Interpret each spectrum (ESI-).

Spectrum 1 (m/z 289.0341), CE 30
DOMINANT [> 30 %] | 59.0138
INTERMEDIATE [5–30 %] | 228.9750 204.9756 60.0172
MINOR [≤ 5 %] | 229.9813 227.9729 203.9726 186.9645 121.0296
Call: Candidate ion formulas, none certain: C9H10ClN4O5- (48% of fragment height); C14H9O7- (38% of fragment height). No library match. The spectrum may be mixed. tR 1263 s.

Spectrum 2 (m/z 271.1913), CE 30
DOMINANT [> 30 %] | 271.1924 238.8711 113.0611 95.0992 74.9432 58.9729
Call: Ion formula probably C15H27O4-. The spectrum may be mixed. tR 1263 s.

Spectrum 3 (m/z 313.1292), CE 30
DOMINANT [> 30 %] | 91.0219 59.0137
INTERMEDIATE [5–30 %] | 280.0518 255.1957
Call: Ion formula probably C15H21O7-. This ion alone may not settle the call. Some main peaks are unassigned, so the spectrum may be mixed. The spectrum may be mixed. tR 1263 s.

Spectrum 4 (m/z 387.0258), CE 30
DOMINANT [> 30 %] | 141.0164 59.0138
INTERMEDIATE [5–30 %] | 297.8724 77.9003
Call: Likely salt cluster ion: C10H15O10Na4-. A better scan would help confirm this. The spectrum may be mixed. tR 1260 s.

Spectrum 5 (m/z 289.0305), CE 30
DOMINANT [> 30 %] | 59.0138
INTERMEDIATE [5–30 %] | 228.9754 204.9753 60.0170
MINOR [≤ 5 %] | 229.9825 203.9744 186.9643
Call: Candidate ion formulas, none certain: C9H9N2O9- (41% of fragment height). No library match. The spectrum may be mixed. tR 1261 s.

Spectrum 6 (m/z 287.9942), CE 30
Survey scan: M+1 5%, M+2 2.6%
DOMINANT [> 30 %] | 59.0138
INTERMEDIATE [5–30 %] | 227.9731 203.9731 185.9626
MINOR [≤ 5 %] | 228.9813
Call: Mass differences fit C2H4O2 to 227.9731. Candidate ion formulas, none certain: C8H8N3O5P2- (100% of fragment height); C6H11NO8PS- (100% of fragment height). If right, neutral C8H9N3O5P2, [M-H]-. Under C8H8N3O5P2-: assigned ions: 227.9731 C6H4N3O3P2-, 203.9731 C4H4N3O3P2-, 59.0138 C2H3O2-. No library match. tR 1262 s.

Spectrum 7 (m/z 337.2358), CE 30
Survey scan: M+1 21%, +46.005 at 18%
DOMINANT [> 30 %] | 255.2330 [C16H31O2- loss of C2H3NaO2]
INTERMEDIATE [5–30 %] | 328.9842 59.0139 [C2H3O2-]
Call: Likely formula C17H34O2 ([M-H+HCOONa]-, ion C18H34NaO4-). This ion alone may not settle the call. tR 1261 s.

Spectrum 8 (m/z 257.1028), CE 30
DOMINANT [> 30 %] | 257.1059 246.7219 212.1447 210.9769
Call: Ion formula probably C12H17O6-. A better scan would help confirm this. The spectrum may be mixed. tR 1261 s.

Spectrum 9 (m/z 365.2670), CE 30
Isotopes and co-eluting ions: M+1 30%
DOMINANT [> 30 %] | 283.2643 [C18H35O2- loss of C2H3NaO2]
INTERMEDIATE [5–30 %] | 365.2671 [C20H38NaO4- precursor] 305.9878 121.0294 59.0138 [C2H3O2-]
MINOR [≤ 5 %] | 306.9689 246.9753 245.9649 201.0256
Call: Likely formula C19H38O2 ([M-H+HCOONa]-, ion C20H38NaO4-). This ion alone may not settle the call. tR 1264 s.

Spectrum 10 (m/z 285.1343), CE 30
DOMINANT [> 30 %] | 59.0137 [C2H3O2-]
INTERMEDIATE [5–30 %] | 121.0302 [C7H5O2-]
Call: Ion formula probably C14H21O6-. A better scan would help confirm this. The spectrum may be mixed. tR 1263 s.

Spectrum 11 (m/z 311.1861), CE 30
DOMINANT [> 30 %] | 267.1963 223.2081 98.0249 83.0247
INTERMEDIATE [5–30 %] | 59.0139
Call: Composition C17H27O5-; not identified further. A better scan would help confirm this. The spectrum may be mixed. tR 1261 s.

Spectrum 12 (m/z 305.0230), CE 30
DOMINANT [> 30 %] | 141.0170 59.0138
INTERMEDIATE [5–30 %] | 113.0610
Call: Likely salt cluster ion: C8H12O8Na3-. The spectrum may be mixed. tR 1262 s.

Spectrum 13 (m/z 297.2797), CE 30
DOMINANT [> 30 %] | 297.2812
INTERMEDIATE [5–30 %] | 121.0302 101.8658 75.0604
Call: Ion formula probably C19H37O2-. The spectrum may be mixed. tR 1261 s.

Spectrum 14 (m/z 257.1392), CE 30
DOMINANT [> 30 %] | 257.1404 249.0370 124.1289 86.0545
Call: Ion formula probably C13H21O5-. A better scan would help confirm this. The spectrum may be mixed. tR 1263 s.

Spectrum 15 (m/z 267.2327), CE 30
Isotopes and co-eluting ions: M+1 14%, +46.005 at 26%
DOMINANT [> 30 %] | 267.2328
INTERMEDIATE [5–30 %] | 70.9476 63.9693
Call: Ion formula probably C17H31O2-. A better scan would help confirm this. tR 1263 s.

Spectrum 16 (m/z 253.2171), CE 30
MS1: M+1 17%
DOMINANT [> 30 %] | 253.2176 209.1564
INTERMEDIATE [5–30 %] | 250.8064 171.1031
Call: Likely formula C16H30O2 ([M-H]-, ion C16H29O2-). tR 1263 s.

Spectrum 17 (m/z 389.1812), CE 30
DOMINANT [> 30 %] | 59.0138 [C2H3O2-]
Call: Composition C18H29O9-; not identified further. A better scan would help confirm this. The spectrum may be mixed. tR 1264 s.

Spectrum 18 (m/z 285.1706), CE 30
DOMINANT [> 30 %] | 59.0140 [C2H3O2-]
INTERMEDIATE [5–30 %] | 285.1727 [C15H25O5- precursor] 283.1192 225.9798 165.0928 [C10H13O2-] 121.0294 [C7H5O2-]
Call: Ion formula probably C15H25O5-. The spectrum may be mixed. tR 1261 s.

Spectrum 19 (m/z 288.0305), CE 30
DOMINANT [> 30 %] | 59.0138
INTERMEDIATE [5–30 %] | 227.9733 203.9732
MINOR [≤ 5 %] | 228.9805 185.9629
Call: Candidate ion formulas, none certain: C7H15NO7PS- (90% of fragment height). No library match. The spectrum may be mixed. tR 1264 s.

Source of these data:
Species: Caenorhabditis elegans
Acquired on: Thermo Orbitrap ID-X Tribrid
Medium: NGM plates with OP50, 51 mM NaCl
Method: negative mode lipidomics, C18
Material: whole worms (day 1 adults)
Genotype: osm-8(dr170) mutant
Time: day 1 adult
Run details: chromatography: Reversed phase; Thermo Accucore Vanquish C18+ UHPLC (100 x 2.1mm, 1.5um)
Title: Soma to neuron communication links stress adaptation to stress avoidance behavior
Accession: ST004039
